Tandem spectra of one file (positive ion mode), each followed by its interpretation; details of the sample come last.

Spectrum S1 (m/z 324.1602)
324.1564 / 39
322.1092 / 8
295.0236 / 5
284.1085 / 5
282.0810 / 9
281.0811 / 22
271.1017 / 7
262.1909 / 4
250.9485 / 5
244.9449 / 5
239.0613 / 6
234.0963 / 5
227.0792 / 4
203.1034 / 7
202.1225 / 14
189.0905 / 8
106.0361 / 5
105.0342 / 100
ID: Likely formula C20H21NO3 ([M+H]+, ion C20H22NO3+). Estimated probability 0.83. It comes off at 272 s.
Assigned peaks: 105.0342 = C7H5O+ | 189.0905 = C12H13O2+ | 202.1225 = C13H16NO+ | 324.1564 = C20H22NO3+ precursor

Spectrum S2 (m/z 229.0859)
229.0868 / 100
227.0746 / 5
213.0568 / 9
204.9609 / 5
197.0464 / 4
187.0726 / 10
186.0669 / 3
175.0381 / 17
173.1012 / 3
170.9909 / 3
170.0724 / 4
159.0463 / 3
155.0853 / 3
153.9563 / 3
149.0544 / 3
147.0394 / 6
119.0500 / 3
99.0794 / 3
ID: The ion is C14H13O3+. It comes off at 255 s.

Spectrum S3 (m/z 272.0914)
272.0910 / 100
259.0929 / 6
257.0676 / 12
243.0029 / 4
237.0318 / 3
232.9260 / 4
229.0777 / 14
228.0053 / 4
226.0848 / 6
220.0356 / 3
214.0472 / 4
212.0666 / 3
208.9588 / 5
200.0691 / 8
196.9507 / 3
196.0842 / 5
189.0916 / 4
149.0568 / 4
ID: Best ion formula, uncertain: C15H14NO4+. It comes off at 271 s.

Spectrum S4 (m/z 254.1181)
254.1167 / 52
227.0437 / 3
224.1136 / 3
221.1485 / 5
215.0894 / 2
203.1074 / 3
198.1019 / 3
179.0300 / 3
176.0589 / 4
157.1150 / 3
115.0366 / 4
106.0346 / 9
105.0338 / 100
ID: The ion is C16H16NO2+. A better scan would help confirm this. Estimated probability 0.97. It comes off at 268 s.
Assigned peaks: 105.0338 = C7H5O+ | 254.1167 = C16H16NO2+ precursor

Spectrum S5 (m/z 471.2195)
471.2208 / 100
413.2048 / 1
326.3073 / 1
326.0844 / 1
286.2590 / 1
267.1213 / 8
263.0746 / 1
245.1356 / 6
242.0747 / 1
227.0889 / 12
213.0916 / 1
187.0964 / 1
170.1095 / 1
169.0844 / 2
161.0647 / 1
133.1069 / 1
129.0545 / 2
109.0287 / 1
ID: Best ion formula, uncertain: C21H36NaO10+. A better scan would help confirm this. Estimated probability 0.79. It comes off at 254 s.
Assigned peaks: 109.0287 = C6H5O2+ | 129.0545 = C6H9O3+ | 169.0844 = C7H14NaO3+ | 187.0964 = C9H15O4+ | 213.0916 = C14H13O2+ | 227.0889 = C9H16NaO5+ | 245.1356 = C10H22NaO5+ | 471.2208 = C21H36NaO10+ precursor

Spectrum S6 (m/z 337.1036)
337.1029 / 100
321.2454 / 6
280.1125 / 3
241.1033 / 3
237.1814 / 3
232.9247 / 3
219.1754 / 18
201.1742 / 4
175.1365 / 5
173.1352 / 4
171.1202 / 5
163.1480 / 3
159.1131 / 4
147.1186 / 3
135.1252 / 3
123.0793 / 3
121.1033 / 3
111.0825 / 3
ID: The ion is C18H18NaO5+. This ion alone may not settle the call. It comes off at 256 s.

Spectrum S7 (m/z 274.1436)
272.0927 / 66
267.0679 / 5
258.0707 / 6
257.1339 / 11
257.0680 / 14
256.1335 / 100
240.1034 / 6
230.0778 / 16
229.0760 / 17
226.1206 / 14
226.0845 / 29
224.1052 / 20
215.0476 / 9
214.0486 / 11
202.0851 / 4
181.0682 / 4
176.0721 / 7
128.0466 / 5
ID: The ion is C16H20NO3+. A better scan would help confirm this. It comes off at 266 s.

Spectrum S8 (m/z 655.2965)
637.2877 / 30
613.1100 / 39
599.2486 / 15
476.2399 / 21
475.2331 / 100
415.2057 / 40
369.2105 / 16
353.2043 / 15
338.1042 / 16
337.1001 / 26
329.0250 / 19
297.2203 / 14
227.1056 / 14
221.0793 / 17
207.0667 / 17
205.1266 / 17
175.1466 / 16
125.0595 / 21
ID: Best ion formula, uncertain: C32H47O14+. A better scan would help confirm this. Estimated probability 0.82. It comes off at 251 s.
Assigned peaks: 125.0595 = C7H9O2+ | 207.0667 = C11H11O4+ | 221.0793 = C12H13O4+ | 227.1056 = C15H15O2+ | 297.2203 = C21H29O+ | 369.2105 = C16H33O9+ | 475.2331 = C26H35O8+ | 637.2877 = C32H45O13+ (loss of H2O)

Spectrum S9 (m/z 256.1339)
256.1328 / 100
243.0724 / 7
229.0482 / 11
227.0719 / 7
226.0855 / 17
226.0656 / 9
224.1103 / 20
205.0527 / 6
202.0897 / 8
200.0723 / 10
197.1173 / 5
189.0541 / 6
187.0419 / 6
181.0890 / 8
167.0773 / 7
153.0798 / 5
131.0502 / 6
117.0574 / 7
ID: Best ion formula, uncertain: C16H18NO2+. It comes off at 264 s.

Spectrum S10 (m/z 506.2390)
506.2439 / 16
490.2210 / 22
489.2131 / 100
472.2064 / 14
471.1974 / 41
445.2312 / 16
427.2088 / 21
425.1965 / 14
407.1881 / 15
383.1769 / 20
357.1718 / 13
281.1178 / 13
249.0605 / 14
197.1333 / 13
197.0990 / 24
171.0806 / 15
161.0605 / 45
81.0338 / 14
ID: Likely formula C26H32O9 ([M+NH4]+, ion C26H36NO9+). Estimated probability 0.79. It comes off at 258 s.
Candidates for C26H32O9 [M+NH4]+, with the chance of each: isolimonoic acid, CC1(C)OCC2(C(O)CC(=O)O)C1CC(=O)C1(C)C2CCC2(C)C(c3ccoc3)OC(=O)C3OC321 (14%) | CC12CCC3C(=C1CC(=O)OC2c1ccoc1)CC1C(=O)C3(C)C(C(O)C(=O)OO)C(C)(C)C1O (4%) | none of these (82%)
Assigned peaks: 81.0338 = C5H5O+ | 161.0605 = C10H9O2+ | 171.0806 = C12H11O+ | 197.1333 = C15H17+ | 249.0605 = C9H13O8+ | 281.1178 = C18H17O3+ | 357.1718 = C21H25O5+ | 407.1881 = C25H27O5+ (loss of CH9NO4) | 425.1965 = C25H29O6+ (loss of CH7NO3) | 427.2088 = C25H31O6+ (loss of CH5NO3) | 489.2131 = C26H33O9+ (loss of NH3) | 506.2439 = C26H36NO9+ precursor

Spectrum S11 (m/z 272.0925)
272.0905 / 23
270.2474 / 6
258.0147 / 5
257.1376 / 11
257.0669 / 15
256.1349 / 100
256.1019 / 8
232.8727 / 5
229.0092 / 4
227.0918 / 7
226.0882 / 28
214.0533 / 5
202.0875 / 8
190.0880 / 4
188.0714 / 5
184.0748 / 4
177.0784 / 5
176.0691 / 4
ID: The ion is C15H14NO4+. A better scan would help confirm this. Much of the strong signal is not assigned to this ion. It comes off at 263 s.

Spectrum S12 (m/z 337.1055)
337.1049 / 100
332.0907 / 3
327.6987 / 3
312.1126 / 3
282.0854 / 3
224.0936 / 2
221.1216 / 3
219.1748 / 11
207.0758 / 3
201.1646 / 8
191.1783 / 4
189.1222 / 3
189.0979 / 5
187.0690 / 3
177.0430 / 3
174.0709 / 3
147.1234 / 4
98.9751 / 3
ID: Best ion formula, uncertain: C18H18NaO5+. This ion alone may not settle the call. It comes off at 258 s.

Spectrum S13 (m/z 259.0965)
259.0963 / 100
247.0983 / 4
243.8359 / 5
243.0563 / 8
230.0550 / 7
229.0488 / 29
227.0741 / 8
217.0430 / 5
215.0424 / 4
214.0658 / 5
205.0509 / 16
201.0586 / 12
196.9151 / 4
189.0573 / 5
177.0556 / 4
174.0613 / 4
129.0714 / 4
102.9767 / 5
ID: The ion is C15H15O4+. It comes off at 252 s.

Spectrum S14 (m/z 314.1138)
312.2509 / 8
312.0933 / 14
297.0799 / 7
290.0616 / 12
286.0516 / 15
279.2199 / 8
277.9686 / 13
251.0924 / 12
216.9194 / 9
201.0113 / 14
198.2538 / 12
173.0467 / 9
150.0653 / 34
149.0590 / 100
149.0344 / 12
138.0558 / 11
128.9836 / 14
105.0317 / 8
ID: Candidate ion formulas, none certain: C16H16N3O4+ (46% of fragment height). It comes off at 260 s.

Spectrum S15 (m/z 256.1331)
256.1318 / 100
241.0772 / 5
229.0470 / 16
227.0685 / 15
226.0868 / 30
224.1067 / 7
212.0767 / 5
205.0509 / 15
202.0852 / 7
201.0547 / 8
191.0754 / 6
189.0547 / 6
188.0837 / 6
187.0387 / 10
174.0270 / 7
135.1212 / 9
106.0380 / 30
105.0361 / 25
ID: Likely formula C16H17NO2 ([M+H]+, ion C16H18NO2+). It comes off at 265 s.

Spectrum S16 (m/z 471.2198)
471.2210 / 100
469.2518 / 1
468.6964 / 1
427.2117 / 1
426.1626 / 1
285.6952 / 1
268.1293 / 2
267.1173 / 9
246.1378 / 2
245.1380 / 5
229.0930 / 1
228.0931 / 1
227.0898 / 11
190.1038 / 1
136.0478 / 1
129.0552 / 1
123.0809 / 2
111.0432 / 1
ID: Likely formula C21H36O10 ([M+Na]+, ion C21H36NaO10+). A better scan would help confirm this. Estimated probability 0.92. It comes off at 252 s.
Assigned peaks: 123.0809 = C8H11O+ | 129.0552 = C6H9O3+ | 471.2210 = C21H36NaO10+ precursor

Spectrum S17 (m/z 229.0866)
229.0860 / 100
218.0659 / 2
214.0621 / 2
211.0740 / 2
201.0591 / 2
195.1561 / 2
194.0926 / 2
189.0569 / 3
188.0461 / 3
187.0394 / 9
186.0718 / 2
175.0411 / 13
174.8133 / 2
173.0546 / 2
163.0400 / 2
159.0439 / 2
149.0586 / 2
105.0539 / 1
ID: The ion is C14H13O3+. It comes off at 269 s.

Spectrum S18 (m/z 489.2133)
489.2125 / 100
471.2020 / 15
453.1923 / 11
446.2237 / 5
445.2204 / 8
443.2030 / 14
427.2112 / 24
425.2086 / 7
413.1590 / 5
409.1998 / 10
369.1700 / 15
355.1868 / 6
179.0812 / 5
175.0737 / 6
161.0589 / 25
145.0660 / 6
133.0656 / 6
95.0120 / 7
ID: Best ion formula, uncertain: C26H33O9+. Estimated probability 0.84. It comes off at 257 s.
Candidates for C26H32O9 [M+H]+, with the chance of each: isolimonoic acid, CC1(C)OCC2(C(O)CC(=O)O)C1CC(=O)C1(C)C2CCC2(C)C(c3ccoc3)OC(=O)C3OC321 (18%) | Limonoate A-ring-lactone, CC1(C)OC2CC(=O)OCC23C1CC(=O)C1(C)C3CCC(C)(C(O)c2ccoc2)C12OC2C(=O)O (9%) | CC1(C)OC(=O)CC(O)C2(C)C1CC(=O)C1(C)C2C(O)CC2(C)C(c3ccoc3)OC(=O)C3OC321 (8%) | CC1(C)OC(CC(=O)O)C2(CO)C1CC(=O)C1(C)C2CCC2(C)C(c3ccoc3)OC(=O)C3OC321 (5%) | none of these (60%)
Assigned peaks: 95.0120 = C5H3O2+ | 133.0656 = C9H9O+ | 145.0660 = C10H9O+ | 161.0589 = C10H9O2+ | 369.1700 = C22H25O5+ | 409.1998 = C25H29O5+ (loss of CH4O4) | 413.1590 = C23H25O7+ (loss of C3H8O2) | 427.2112 = C25H31O6+ (loss of CH2O3) | 445.2204 = C25H33O7+ (loss of CO2) | 453.1923 = C26H29O7+ (loss of 2 H2O) | 471.2020 = C26H31O8+ (loss of H2O) | 489.2125 = C26H33O9+ precursor

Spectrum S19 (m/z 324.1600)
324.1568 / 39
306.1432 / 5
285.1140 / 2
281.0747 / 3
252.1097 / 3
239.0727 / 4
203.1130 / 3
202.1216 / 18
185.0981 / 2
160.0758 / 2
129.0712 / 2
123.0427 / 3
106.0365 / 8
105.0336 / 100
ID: Best ion formula, uncertain: C20H22NO3+. Estimated probability 0.52. It comes off at 270 s.
Assigned peaks: 105.0336 = C7H5O+ | 202.1216 = C13H16NO+ | 324.1568 = C20H22NO3+ precursor

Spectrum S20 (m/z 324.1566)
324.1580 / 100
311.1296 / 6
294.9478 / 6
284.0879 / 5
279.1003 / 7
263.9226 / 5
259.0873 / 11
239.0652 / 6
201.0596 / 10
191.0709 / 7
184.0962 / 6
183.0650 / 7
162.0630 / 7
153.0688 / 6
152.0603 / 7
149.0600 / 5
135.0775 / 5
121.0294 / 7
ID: Best ion formula, uncertain: C20H22NO3+. A better scan would help confirm this. It comes off at 264 s.

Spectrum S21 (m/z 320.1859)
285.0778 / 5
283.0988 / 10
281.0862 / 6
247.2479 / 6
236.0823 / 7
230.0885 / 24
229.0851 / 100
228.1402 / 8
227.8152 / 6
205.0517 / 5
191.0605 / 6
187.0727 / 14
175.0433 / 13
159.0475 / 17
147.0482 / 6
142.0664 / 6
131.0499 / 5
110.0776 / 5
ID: Best ion formula, uncertain: C18H26NO4+. Much of the strong signal is not assigned to this ion. It comes off at 268 s.

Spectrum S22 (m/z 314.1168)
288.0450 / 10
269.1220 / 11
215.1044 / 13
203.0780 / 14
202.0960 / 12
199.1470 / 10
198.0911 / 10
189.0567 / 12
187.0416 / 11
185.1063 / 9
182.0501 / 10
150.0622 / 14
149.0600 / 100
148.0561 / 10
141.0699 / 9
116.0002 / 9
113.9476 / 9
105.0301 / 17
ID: Candidate ion formulas, none certain: C13H20N3O4S+ (78% of fragment height). Low-mass fragments fit 141.0699 C11H9+. It comes off at 259 s.

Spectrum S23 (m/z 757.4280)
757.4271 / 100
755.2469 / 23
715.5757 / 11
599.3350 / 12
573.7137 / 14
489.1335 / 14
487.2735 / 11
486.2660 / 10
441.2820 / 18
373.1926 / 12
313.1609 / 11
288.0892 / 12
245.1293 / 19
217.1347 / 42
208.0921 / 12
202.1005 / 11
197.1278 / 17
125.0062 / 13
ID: Best ion formula, uncertain: C37H57N8O9+. A better scan would help confirm this. Estimated probability 0.75. It comes off at 253 s.
Candidates for C37H56N8O9 [M+H]+, with the chance of each: CCC(C)C1NC(=O)C(C)NC(=O)C(CC(C)C)NC(=O)C(CO)NC(=O)C(CCC(N)=O)NC(=O)C(Cc2ccccc2)NC(=O)C2CCCN2C1=O (10%) | none of these (90%)
Assigned peaks: 208.0921 = C6H14N3O5+ | 217.1347 = C13H17N2O+ | 245.1293 = C14H17N2O2+ | 489.1335 = C20H21N6O9+ | 757.4271 = C37H57N8O9+ precursor

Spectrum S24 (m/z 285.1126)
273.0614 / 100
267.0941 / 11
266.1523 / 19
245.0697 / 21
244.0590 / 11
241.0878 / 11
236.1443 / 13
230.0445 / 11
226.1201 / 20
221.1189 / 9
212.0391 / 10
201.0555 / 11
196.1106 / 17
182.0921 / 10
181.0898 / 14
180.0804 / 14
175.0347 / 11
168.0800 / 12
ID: Best ion formula, uncertain: C17H17O4+. A better scan would help confirm this. Much of the strong signal is not assigned to this ion. It comes off at 263 s.

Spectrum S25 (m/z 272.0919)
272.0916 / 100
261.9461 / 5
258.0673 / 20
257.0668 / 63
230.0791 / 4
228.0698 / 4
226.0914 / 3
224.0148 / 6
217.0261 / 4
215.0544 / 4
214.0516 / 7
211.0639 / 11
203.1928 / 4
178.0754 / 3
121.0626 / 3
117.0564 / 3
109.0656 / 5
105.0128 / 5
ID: Likely formula C15H13NO4 ([M+H]+, ion C15H14NO4+). Estimated probability 0.72. It comes off at 262 s.
Assigned peaks: 109.0656 = C7H9O+ | 214.0516 = C12H8NO3+ (loss of C3H6O) | 272.0916 = C15H14NO4+ precursor

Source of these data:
Source: Citrus sinensis
MS platform: maXis 4G
Preparation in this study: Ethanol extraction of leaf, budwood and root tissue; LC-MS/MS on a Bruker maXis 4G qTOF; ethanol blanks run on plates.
Health: Sick
Strain: Valencia scion
Disease rating: 3
Setting: orchard grove
Material: Roots
Genotype: rootstock Swingle
Extract: ethanol
Title: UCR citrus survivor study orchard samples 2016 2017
